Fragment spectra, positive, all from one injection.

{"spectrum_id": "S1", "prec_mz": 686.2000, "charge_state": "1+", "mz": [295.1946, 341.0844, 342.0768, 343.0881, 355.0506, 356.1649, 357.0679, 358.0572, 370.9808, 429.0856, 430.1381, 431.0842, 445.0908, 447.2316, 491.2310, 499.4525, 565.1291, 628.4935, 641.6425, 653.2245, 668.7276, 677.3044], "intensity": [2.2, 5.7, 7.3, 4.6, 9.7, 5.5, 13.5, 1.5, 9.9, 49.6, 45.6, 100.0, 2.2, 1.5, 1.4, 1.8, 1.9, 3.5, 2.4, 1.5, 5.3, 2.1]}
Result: Candidate ion formulas, none certain: C38H33NNaO10+, score 0.13. Observed at 58 s.

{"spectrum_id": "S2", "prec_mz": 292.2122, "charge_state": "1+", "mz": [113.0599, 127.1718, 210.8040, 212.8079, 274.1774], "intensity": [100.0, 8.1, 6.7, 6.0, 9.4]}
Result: Candidate ion formulas, none certain: C14H30NO5+, score 0.31. Observed at 287 s.

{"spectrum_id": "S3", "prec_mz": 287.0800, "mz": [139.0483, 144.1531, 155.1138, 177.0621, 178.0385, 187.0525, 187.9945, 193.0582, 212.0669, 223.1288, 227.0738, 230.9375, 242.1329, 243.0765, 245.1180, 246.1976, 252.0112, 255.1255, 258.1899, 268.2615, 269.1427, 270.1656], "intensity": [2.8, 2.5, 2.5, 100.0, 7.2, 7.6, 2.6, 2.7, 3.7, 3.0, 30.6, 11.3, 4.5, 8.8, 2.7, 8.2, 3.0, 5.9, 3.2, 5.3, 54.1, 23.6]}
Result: Ion formula probably C9H21O6P2+. Some main peaks are unassigned, so the spectrum may be mixed. Observed at 556 s.

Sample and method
Organism or sample type: Mus musculus
Mass spectrometer: LTQ Orbitrap Velos
Time: 7 days
Method: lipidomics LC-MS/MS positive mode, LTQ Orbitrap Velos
Material: lung
Title: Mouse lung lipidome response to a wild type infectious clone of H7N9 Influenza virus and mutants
